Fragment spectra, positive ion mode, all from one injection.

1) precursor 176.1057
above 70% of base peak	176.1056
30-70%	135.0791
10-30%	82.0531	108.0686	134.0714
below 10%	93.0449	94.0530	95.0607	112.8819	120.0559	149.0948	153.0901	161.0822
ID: Low-mass fragments fit 134.0714 C7H8N3+, 120.0559 C6H6N3+. Retention 3 s.

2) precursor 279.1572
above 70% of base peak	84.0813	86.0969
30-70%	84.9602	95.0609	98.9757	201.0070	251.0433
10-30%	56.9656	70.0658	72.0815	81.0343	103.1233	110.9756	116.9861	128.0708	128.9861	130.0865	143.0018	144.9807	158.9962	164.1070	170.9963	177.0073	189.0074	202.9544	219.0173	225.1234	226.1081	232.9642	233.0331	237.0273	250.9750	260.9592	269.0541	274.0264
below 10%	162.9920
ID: Low-mass fragments fit 130.0865 C6H12NO2+, 128.0708 C6H10NO2+, 103.1233 C5H15N2+, 95.0609 C5H7N2+, 86.0969 C5H12N+, 84.0813 C5H10N+, 81.0343 C5H5O+, 72.0815 C4H10N+, 70.0658 C4H8N+. Commonly read as 86.0969 (leucine or isoleucine immonium), 84.0813 (lysine or pipecolate immonium), 70.0658 (proline immonium), though other structures fit. Retention 17 s.

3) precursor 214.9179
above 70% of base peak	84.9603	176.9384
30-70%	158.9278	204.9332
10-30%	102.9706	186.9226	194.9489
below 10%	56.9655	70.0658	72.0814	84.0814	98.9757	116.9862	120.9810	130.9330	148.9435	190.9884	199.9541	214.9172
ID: Reads as inorganic or metal-containing ion. Confidence 0.80. Retention 19 s.

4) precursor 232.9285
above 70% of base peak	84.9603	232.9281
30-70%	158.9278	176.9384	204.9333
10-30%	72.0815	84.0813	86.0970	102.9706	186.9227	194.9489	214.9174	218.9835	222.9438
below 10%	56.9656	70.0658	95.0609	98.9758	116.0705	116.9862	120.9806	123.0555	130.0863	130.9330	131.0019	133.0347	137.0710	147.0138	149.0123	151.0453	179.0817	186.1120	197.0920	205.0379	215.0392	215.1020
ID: Reads as inorganic or metal-containing ion. Confidence 0.80. Retention 19 s.

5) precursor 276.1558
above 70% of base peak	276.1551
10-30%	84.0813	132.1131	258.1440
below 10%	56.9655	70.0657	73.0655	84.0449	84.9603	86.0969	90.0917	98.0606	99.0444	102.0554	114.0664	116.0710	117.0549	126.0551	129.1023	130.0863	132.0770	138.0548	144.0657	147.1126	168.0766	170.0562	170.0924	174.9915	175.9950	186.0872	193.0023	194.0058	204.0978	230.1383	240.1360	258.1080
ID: Likely formula C11H21N3O5 ([M+H]+, ion C11H22N3O5+). A better scan would help confirm this. Confidence 0.76. Retention 20 s.
Fragment ions: 70.0657: C4H8N+; 73.0655: C4H9O+; 84.0449: C4H6NO+ (loss of C7H16N2O4); 84.0813: C5H10N+ (loss of C6H12N2O5); 86.0969: C5H12N+ (loss of C6H10N2O5); 90.0917: C4H12NO+ (loss of C7H10N2O4); 98.0606: C5H8NO+ (loss of C6H14N2O4); 99.0444: C5H7O2+ (loss of C6H15N3O3); 102.0554: C4H8NO2+ (loss of C7H14N2O3); 114.0664: C4H8N3O+ (loss of C7H14O4); 116.0710: C5H10NO2+ (loss of C6H12N2O3); 117.0549: C5H9O3+ (loss of C6H13N3O2); 126.0551: C6H8NO2+ (loss of C5H14N2O3); 129.1023: C6H13N2O+ (loss of C5H9NO4); 130.0863: C6H12NO2+ (loss of C5H10N2O3); 132.0770: C4H10N3O2+ (loss of C7H12O3); 132.1131: C5H14N3O+ (loss of C6H8O4); 138.0548: C7H8NO2+ (loss of C4H14N2O3); 144.0657: C6H10NO3+ (loss of C5H12N2O2); 147.1126: C6H15N2O2+ (loss of C5H7NO3); 170.0924: C7H12N3O2+ (loss of C4H10O3); 186.0872: C7H12N3O3+ (loss of C4H10O2); 204.0978: C7H14N3O4+ (loss of C4H8O); 276.1551: C11H22N3O5+ (precursor)

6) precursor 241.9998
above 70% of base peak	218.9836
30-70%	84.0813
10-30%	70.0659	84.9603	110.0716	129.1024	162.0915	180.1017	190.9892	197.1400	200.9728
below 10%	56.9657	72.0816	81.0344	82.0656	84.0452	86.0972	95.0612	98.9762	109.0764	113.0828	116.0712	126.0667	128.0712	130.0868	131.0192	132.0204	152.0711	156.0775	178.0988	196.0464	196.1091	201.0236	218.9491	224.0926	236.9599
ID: Reads as inorganic or metal-containing ion. A better scan would help confirm this. Confidence 0.77. Retention 20 s.

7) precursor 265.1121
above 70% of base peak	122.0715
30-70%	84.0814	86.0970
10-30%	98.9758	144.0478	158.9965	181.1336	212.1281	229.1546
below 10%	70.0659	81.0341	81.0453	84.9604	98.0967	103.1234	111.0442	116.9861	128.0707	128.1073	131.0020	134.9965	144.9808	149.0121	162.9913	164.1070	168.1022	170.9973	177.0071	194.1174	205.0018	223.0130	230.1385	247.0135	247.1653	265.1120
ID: Tentative composition C12H17N4OS+. Likely class: Diazines. Confidence 0.89. Retention 20 s.
Fragment ions: 84.0814: C5H10N+ (loss of C7H7N3OS); 86.0970: C5H12N+ (loss of C7H5N3OS); 122.0715: C6H8N3+ (loss of C6H9NOS); 144.0478: C6H10NOS+ (loss of C6H7N3); 164.1070: C10H14NO+ (loss of C2H3N3S); 265.1120: C12H17N4OS+ (precursor)

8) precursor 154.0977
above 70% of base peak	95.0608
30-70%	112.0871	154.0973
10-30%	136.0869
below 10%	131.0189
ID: [M+H]+ of C7H11N3O, probably N-Acetylhistamine, CC(=O)NCCc1c[nH]cn1. Confidence 0.88. Retention 20 s.
Fragment ions: 95.0608: C5H7N2+ from *CCc1c[nH]cn1; 112.0871: C5H10N3+ (loss of C2H2O); 136.0869: C7H10N3+ (loss of H2O); 154.0973: C7H12N3O+ (precursor)
Ranked candidates for C7H11N3O [M+H]+: N-Acetylhistamine, CC(=O)NCCc1c[nH]cn1: 88%; other: 12%

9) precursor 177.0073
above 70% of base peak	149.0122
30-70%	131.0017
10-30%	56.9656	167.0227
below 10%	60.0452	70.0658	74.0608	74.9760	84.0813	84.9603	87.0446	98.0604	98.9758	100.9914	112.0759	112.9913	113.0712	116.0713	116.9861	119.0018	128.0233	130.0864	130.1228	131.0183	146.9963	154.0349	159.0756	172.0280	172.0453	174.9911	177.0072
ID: Likely calcium adduct ion: CaC4H9O5+. Confidence 0.97. Retention 21 s.

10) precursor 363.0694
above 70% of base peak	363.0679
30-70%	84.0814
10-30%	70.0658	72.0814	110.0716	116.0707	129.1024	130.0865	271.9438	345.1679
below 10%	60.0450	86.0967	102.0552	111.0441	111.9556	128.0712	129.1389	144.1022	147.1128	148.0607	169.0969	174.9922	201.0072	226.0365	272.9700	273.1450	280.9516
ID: Ranked ion formulas (unconfirmed): C11H16N4O8P+ (score 0.35, explains 71%); C17H20BrN2O2+ (score 0.12, explains 69%). Low-mass fragments fit 147.1128 C6H15N2O2+, 144.1022 C7H14NO2+, 130.0865 C6H12NO2+, 129.1389 C7H17N2+, 129.1024 C6H13N2O+, 128.0712 C6H10NO2+, 116.0707 C5H10NO2+, 111.0441 C6H7O2+, 110.0716 C5H8N3+, 102.0552 C4H8NO2+, 86.0967 C5H12N+, 84.0814 C5H10N+, 72.0814 C4H10N+, 70.0658 C4H8N+, 60.0450 C2H6NO+. Commonly read as 110.0716 (histidine immonium), 84.0814 (lysine or pipecolate immonium), 70.0658 (proline immonium), though other structures fit. Retention 21 s.

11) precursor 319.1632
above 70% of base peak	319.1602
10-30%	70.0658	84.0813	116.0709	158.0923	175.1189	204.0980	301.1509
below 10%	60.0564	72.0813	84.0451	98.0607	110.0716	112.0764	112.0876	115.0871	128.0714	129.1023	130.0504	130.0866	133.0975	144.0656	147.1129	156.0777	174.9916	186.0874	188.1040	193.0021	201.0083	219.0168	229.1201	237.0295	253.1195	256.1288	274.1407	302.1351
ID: Likely formula C12H22N4O6 ([M+H]+, ion C12H23N4O6+). Confidence 0.74. Retention 21 s.
Fragment ions: 70.0658: C4H8N+; 72.0813: C4H10N+; 84.0451: C4H6NO+; 84.0813: C5H10N+; 98.0607: C5H8NO+; 110.0716: C5H8N3+; 112.0876: C5H10N3+; 115.0871: C5H11N2O+; 116.0709: C5H10NO2+; 128.0714: C6H10NO2+ (loss of C6H13N3O4); 129.1023: C6H13N2O+ (loss of C6H10N2O5); 130.0504: C5H8NO3+ (loss of C7H15N3O3); 130.0866: C6H12NO2+ (loss of C6H11N3O4); 133.0975: C5H13N2O2+ (loss of C7H10N2O4); 144.0656: C6H10NO3+ (loss of C6H13N3O3); 147.1129: C6H15N2O2+ (loss of C6H8N2O4); 156.0777: C6H10N3O2+ (loss of C6H13NO4); 158.0923: C6H12N3O2+ (loss of C6H11NO4); 175.1189: C6H15N4O2+ (loss of C6H8O4); 186.0874: C7H12N3O3+ (loss of C5H11NO3); 188.1040: C7H14N3O3+ (loss of C5H9NO3); 204.0980: C7H14N3O4+ (loss of C5H9NO2); 256.1288: C11H18N3O4+ (loss of CH5NO2); 274.1407: C11H20N3O5+ (loss of CH3NO); 301.1509: C12H21N4O5+ (loss of H2O); 302.1351: C12H20N3O6+ (loss of NH3); 319.1602: C12H23N4O6+ (precursor)

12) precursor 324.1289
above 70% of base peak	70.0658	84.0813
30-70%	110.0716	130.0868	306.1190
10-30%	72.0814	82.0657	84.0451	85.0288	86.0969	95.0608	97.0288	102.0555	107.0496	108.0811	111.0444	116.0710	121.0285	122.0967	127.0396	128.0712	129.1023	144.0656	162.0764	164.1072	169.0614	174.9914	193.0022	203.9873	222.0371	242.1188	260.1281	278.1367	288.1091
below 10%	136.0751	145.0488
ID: Tentative composition C12H22NO9+. Another ion of the same compound would help confirm this. Confidence 0.75. Retention 21 s.
Fragment ions: 70.0658: C4H8N+; 72.0814: C4H10N+; 82.0657: C5H8N+; 84.0451: C4H6NO+; 84.0813: C5H10N+; 85.0288: C4H5O2+; 86.0969: C5H12N+; 97.0288: C5H5O2+; 102.0555: C4H8NO2+; 107.0496: C7H7O+; 108.0811: C7H10N+; 111.0444: C6H7O2+; 116.0710: C5H10NO2+; 121.0285: C7H5O2+; 122.0967: C8H12N+; 127.0396: C6H7O3+ (loss of C6H15NO6); 128.0712: C6H10NO2+ (loss of C6H12O7); 130.0868: C6H12NO2+ (loss of C6H10O7); 136.0751: C8H10NO+ (loss of C4H12O8); 144.0656: C6H10NO3+ (loss of C6H12O6); 145.0488: C6H9O4+ (loss of C6H13NO5); 162.0764: C6H12NO4+ (loss of C6H10O5); 164.1072: C10H14NO+ (loss of C2H8O8); 288.1091: C12H18NO7+ (loss of 2 H2O); 306.1190: C12H20NO8+ (loss of H2O)

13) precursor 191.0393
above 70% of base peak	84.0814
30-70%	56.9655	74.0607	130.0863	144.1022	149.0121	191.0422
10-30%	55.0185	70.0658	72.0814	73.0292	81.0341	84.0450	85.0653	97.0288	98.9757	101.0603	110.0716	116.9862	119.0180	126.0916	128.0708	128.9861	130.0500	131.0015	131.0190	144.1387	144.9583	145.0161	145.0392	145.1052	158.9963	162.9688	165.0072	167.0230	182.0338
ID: Precursor loses C2H4O2 to 131.0190. Low-mass fragments fit 101.0603 C5H9O2+, 97.0288 C5H5O2+, 85.0653 C5H9O+, 81.0341 C5H5O+, 73.0292 C3H5O2+, 55.0185 C3H3O+. Retention 21 s.

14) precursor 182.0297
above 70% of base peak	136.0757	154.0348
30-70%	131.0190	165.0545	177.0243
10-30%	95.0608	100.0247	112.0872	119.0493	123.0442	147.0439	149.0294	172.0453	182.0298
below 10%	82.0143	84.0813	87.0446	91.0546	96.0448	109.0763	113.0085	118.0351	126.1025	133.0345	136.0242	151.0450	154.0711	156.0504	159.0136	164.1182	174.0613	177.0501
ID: Precursor loses CO to 154.0348. Retention 22 s.

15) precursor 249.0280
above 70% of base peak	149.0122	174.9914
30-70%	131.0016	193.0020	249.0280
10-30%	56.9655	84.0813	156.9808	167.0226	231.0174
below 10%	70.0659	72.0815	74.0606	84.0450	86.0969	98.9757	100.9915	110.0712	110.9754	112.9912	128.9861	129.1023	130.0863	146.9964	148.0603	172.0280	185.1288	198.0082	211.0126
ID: Reads as metal adduct ion. Confidence 0.68. Retention 22 s.

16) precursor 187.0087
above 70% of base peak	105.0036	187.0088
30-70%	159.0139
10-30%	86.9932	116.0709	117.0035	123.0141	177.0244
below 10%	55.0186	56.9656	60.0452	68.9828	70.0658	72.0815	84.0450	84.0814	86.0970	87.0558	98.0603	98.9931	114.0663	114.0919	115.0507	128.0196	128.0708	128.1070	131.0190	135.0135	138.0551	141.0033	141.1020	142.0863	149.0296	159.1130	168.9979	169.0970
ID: Precursor loses CO to 159.0139. Retention 22 s.

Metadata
Organism or sample type: Homo sapiens
Acquired on: Q Exactive
Treatment: anti-inflammatory diet
Time: visit T2
Extract: methanol-water (1:1)
Material: feces
Method: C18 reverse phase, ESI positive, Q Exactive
Clinical group: rheumatoid arthritis
Dataset: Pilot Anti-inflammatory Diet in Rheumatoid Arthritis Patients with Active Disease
